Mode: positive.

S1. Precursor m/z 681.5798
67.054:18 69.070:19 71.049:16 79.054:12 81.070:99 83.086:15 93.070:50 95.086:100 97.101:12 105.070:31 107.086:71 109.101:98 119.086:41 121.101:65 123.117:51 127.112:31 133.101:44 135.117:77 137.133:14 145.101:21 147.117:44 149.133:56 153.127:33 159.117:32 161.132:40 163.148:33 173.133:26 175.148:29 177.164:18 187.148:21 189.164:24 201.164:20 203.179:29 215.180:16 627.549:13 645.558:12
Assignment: Best ion formula, uncertain: C45H77O4+. This ion alone may not settle the call. Estimated probability 0.65. It comes off at 6.9 min.
Assigned peaks: 627.549: C45H71O+ (3 H2O lost); 215.180: C16H23+; 203.179: C15H23+; 201.164: C15H21+; 189.164: C14H21+; 187.148: C14H19+; 177.164: C13H21+; 175.148: C13H19+; 173.133: C13H17+; 163.148: C12H19+; 161.132: C12H17+; 159.117: C12H15+; 153.127: C10H17O+; 149.133: C11H17+; 145.101: C11H13+; 137.133: C10H17+; 127.112: C8H15O+; 119.086: C9H11+; 109.101: C8H13+; 107.086: C8H11+; 105.070: C8H9+; 97.101: C7H13+; 95.086: C7H11+; 93.070: C7H9+; 83.086: C6H11+; 81.070: C6H9+; 79.054: C6H7+; 71.049: C4H7O+; 69.070: C5H9+; 67.054: C5H7+

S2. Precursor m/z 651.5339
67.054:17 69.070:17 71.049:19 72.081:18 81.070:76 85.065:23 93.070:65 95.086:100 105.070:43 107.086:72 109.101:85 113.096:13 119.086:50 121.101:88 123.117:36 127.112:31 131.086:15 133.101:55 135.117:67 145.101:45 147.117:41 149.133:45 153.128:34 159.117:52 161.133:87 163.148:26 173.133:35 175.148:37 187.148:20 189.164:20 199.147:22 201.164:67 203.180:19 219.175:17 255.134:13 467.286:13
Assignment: Fragments with one fitting formula: 173.133 C13H17+, 163.148 C12H19+, 161.133 C12H17+, 159.117 C12H15+, 153.128 C10H17O+, 149.133 C11H17+, 145.101 C11H13+, 131.086 C10H11+, 127.112 C8H15O+, 119.086 C9H11+, 113.096 C7H13O+, 109.101 C8H13+, 107.086 C8H11+, 105.070 C8H9+, 95.086 C7H11+, 93.070 C7H9+, 85.065 C5H9O+, 81.070 C6H9+, 72.081 C4H10N+, 71.049 C4H7O+, 69.070 C5H9+, 67.054 C5H7+. Formula candidates: C35H75N2O6S+ (score 0.11, explains 100%). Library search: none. It comes off at 6.9 min.

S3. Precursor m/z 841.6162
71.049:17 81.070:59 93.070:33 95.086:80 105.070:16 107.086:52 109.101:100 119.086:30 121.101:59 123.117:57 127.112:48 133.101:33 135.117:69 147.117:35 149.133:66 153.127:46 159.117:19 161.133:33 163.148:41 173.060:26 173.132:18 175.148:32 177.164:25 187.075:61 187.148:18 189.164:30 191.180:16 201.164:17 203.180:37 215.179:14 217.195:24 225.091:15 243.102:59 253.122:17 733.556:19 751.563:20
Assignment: Fragments with one fitting formula: 173.132 C13H17+, 163.148 C12H19+, 161.133 C12H17+, 159.117 C12H15+, 153.127 C10H17O+, 149.133 C11H17+, 127.112 C8H15O+, 119.086 C9H11+, 109.101 C8H13+, 107.086 C8H11+, 105.070 C8H9+, 95.086 C7H11+, 93.070 C7H9+, 81.070 C6H9+, 71.049 C4H7O+. No confident formula. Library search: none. It comes off at 6.9 min.

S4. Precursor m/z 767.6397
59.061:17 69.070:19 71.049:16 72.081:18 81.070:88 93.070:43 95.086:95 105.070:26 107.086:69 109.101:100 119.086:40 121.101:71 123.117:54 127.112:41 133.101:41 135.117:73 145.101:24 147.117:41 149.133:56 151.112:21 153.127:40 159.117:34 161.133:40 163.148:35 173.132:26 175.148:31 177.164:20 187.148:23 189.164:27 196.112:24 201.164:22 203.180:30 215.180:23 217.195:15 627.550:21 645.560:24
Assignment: Fragments with one fitting formula: 173.132 C13H17+, 163.148 C12H19+, 161.133 C12H17+, 159.117 C12H15+, 153.127 C10H17O+, 151.112 C10H15O+, 149.133 C11H17+, 145.101 C11H13+, 127.112 C8H15O+, 119.086 C9H11+, 109.101 C8H13+, 107.086 C8H11+, 105.070 C8H9+, 95.086 C7H11+, 93.070 C7H9+, 81.070 C6H9+, 72.081 C4H10N+, 71.049 C4H7O+, 69.070 C5H9+, 59.061 C2H7N2+. No confident formula. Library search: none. It comes off at 6.9 min.

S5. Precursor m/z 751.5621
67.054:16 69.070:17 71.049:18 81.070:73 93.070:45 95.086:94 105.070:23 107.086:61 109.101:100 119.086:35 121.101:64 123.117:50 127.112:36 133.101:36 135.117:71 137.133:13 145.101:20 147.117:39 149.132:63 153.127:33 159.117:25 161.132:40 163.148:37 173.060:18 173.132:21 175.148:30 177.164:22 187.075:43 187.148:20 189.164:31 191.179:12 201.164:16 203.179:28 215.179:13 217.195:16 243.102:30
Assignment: Fragments with one fitting formula: 173.132 C13H17+, 163.148 C12H19+, 161.132 C12H17+, 159.117 C12H15+, 153.127 C10H17O+, 149.132 C11H17+, 145.101 C11H13+, 137.133 C10H17+, 127.112 C8H15O+, 119.086 C9H11+, 109.101 C8H13+, 107.086 C8H11+, 105.070 C8H9+, 95.086 C7H11+, 93.070 C7H9+, 81.070 C6H9+, 71.049 C4H7O+, 69.070 C5H9+, 67.054 C5H7+. Formula candidates: C44H80O7P+ (score 0.35, explains 100%); C46H75N2O6+ (score 0.13, explains 100%). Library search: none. It comes off at 6.9 min.

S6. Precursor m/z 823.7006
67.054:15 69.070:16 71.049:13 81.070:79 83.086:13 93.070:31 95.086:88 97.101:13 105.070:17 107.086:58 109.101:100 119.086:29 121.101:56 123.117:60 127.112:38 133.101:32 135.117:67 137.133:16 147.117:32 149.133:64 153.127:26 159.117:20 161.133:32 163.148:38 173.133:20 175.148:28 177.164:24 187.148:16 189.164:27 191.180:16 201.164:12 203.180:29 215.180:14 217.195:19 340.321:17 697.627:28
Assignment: Fragments with one fitting formula: 173.133 C13H17+, 163.148 C12H19+, 161.133 C12H17+, 159.117 C12H15+, 153.127 C10H17O+, 149.133 C11H17+, 137.133 C10H17+, 127.112 C8H15O+, 119.086 C9H11+, 109.101 C8H13+, 107.086 C8H11+, 105.070 C8H9+, 97.101 C7H13+, 95.086 C7H11+, 93.070 C7H9+, 83.086 C6H11+, 81.070 C6H9+, 71.049 C4H7O+, 69.070 C5H9+, 67.054 C5H7+. No confident formula. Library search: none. It comes off at 6.9 min.

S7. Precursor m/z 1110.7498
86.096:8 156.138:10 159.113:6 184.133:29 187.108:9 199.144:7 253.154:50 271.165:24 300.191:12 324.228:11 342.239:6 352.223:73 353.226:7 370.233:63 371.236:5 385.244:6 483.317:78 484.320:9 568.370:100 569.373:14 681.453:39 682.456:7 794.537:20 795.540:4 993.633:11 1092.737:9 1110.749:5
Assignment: Fragments with one fitting formula: 159.113 C7H15N2O2+, 156.138 C9H18NO+, 86.096 C5H12N+. No confident formula. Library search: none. It comes off at 6.9 min.

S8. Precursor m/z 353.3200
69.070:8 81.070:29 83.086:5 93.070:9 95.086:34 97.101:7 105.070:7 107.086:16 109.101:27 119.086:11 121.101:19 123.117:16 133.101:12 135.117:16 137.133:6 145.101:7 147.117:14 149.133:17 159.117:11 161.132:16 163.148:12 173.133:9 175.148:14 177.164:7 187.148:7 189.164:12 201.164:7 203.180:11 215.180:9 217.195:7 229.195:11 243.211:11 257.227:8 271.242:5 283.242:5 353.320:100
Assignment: Best ion formula, uncertain: C26H41+. Estimated probability 0.78. It comes off at 6.9 min.
Assigned peaks: 353.320: C26H41+ (precursor); 283.242: C21H31+ (C5H10 lost); 271.242: C20H31+ (C6H10 lost); 257.227: C19H29+ (C7H12 lost); 243.211: C18H27+; 229.195: C17H25+; 217.195: C16H25+; 215.180: C16H23+; 203.180: C15H23+; 201.164: C15H21+; 189.164: C14H21+; 187.148: C14H19+; 177.164: C13H21+; 175.148: C13H19+; 173.133: C13H17+; 163.148: C12H19+; 161.132: C12H17+; 159.117: C12H15+; 149.133: C11H17+; 145.101: C11H13+; 137.133: C10H17+; 119.086: C9H11+; 109.101: C8H13+; 107.086: C8H11+; 105.070: C8H9+; 97.101: C7H13+; 95.086: C7H11+; 93.070: C7H9+; 83.086: C6H11+; 81.070: C6H9+; 69.070: C5H9+

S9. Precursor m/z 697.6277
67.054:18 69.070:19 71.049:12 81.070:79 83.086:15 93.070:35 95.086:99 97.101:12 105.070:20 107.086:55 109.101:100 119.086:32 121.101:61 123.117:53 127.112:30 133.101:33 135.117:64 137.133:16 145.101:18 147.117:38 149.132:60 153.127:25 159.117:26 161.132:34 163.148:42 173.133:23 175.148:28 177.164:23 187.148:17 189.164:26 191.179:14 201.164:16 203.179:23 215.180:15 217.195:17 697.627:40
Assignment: Best ion formula, uncertain: C50H81O+. Estimated probability 0.69. It comes off at 6.9 min.
Assigned peaks: 697.627: C50H81O+ (precursor); 217.195: C16H25+; 215.180: C16H23+; 203.179: C15H23+; 201.164: C15H21+; 191.179: C14H23+; 189.164: C14H21+; 187.148: C14H19+; 177.164: C13H21+; 175.148: C13H19+; 173.133: C13H17+; 163.148: C12H19+; 161.132: C12H17+; 159.117: C12H15+; 153.127: C10H17O+; 149.132: C11H17+; 145.101: C11H13+; 137.133: C10H17+; 127.112: C8H15O+; 119.086: C9H11+; 109.101: C8H13+; 107.086: C8H11+; 105.070: C8H9+; 97.101: C7H13+; 95.086: C7H11+; 93.070: C7H9+; 83.086: C6H11+; 81.070: C6H9+; 71.049: C4H7O+; 69.070: C5H9+; 67.054: C5H7+

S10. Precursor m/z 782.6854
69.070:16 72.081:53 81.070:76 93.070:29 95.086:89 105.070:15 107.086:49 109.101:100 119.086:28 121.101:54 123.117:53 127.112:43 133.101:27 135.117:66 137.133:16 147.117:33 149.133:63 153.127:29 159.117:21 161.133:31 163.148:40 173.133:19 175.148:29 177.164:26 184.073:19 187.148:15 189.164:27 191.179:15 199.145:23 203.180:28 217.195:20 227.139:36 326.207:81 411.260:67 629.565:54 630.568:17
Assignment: Fragments with one fitting formula: 173.133 C13H17+, 163.148 C12H19+, 161.133 C12H17+, 159.117 C12H15+, 153.127 C10H17O+, 149.133 C11H17+, 137.133 C10H17+, 127.112 C8H15O+, 119.086 C9H11+, 109.101 C8H13+, 107.086 C8H11+, 105.070 C8H9+, 95.086 C7H11+, 93.070 C7H9+, 81.070 C6H9+, 72.081 C4H10N+, 69.070 C5H9+. No confident formula. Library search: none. It comes off at 7.0 min.

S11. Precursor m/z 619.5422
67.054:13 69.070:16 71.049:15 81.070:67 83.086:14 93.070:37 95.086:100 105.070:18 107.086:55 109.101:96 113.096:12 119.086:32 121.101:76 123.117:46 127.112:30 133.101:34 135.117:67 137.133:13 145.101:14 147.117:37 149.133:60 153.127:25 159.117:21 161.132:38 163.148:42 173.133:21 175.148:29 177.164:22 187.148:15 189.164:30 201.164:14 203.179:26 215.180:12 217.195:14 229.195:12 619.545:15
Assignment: Fragments with one fitting formula: 173.133 C13H17+, 163.148 C12H19+, 161.132 C12H17+, 159.117 C12H15+, 153.127 C10H17O+, 149.133 C11H17+, 145.101 C11H13+, 137.133 C10H17+, 127.112 C8H15O+, 119.086 C9H11+, 113.096 C7H13O+, 109.101 C8H13+, 107.086 C8H11+, 105.070 C8H9+, 95.086 C7H11+, 93.070 C7H9+, 83.086 C6H11+, 81.070 C6H9+, 71.049 C4H7O+, 69.070 C5H9+, 67.054 C5H7+. Formula candidates: C36H76O5P+ (score 0.30, explains 100%). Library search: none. It comes off at 7.0 min.

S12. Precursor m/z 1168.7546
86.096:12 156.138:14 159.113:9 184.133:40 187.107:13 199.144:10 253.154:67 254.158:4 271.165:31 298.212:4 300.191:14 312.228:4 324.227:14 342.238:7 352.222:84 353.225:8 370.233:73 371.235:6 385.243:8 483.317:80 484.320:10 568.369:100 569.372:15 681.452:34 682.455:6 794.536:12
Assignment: Fragments with one fitting formula: 159.113 C7H15N2O2+, 156.138 C9H18NO+, 86.096 C5H12N+. No confident formula. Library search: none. It comes off at 7.0 min.

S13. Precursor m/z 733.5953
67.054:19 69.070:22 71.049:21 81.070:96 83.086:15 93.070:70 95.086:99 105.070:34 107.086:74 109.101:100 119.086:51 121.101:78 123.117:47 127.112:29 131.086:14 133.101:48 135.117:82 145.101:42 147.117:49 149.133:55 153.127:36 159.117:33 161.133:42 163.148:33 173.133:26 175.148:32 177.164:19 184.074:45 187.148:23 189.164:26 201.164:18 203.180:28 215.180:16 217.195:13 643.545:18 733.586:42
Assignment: Fragments with one fitting formula: 173.133 C13H17+, 163.148 C12H19+, 161.133 C12H17+, 159.117 C12H15+, 153.127 C10H17O+, 149.133 C11H17+, 145.101 C11H13+, 131.086 C10H11+, 127.112 C8H15O+, 119.086 C9H11+, 109.101 C8H13+, 107.086 C8H11+, 105.070 C8H9+, 95.086 C7H11+, 93.070 C7H9+, 83.086 C6H11+, 81.070 C6H9+, 71.049 C4H7O+, 69.070 C5H9+, 67.054 C5H7+. Formula candidates: C45H81O7+ (score 0.34, explains 100%); C40H81N2O9+ (score 0.13, explains 100%). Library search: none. It comes off at 7.0 min.

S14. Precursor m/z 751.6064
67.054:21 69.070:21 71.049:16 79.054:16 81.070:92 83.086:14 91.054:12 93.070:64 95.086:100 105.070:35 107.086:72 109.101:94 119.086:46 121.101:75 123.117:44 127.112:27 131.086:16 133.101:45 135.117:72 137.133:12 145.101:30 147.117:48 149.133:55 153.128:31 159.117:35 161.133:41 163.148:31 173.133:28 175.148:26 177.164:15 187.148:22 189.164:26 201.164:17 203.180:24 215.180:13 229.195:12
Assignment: Fragments with one fitting formula: 173.133 C13H17+, 163.148 C12H19+, 161.133 C12H17+, 159.117 C12H15+, 153.128 C10H17O+, 149.133 C11H17+, 145.101 C11H13+, 137.133 C10H17+, 131.086 C10H11+, 127.112 C8H15O+, 119.086 C9H11+, 109.101 C8H13+, 107.086 C8H11+, 105.070 C8H9+, 95.086 C7H11+, 93.070 C7H9+, 91.054 C7H7+, 83.086 C6H11+, 81.070 C6H9+, 79.054 C6H7+, 71.049 C4H7O+, 69.070 C5H9+, 67.054 C5H7+. Formula candidates: C45H83O8+ (score 0.38, explains 100%). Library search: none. It comes off at 7.0 min.

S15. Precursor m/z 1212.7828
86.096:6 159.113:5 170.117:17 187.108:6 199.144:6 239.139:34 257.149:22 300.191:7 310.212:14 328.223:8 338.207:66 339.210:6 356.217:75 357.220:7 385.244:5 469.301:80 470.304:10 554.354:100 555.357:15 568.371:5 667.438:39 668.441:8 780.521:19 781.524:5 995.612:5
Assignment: Fragments with one fitting formula: 170.117 C9H16NO2+, 159.113 C7H15N2O2+, 86.096 C5H12N+. No confident formula. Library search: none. It comes off at 7.0 min.

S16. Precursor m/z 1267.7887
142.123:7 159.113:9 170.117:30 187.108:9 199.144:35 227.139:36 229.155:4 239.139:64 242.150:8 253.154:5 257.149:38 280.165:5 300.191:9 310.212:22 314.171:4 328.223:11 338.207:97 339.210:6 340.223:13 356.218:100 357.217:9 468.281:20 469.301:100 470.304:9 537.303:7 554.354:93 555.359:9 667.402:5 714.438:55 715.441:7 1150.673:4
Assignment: Fragments with one fitting formula: 170.117 C9H16NO2+, 159.113 C7H15N2O2+, 142.123 C8H16NO+. No confident formula. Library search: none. It comes off at 7.0 min.

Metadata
Organism or sample type: Alternaria
Acquired on: Q Exactive
Preparation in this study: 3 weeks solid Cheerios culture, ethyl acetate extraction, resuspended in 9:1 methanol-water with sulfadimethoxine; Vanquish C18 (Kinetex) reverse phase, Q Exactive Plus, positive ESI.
Time: 3 weeks
Material: fungal culture extract
Extract: ethyl acetate
Method: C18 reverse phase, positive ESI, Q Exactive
Title: Chemical and Genetic Fungal Diversity
Accession: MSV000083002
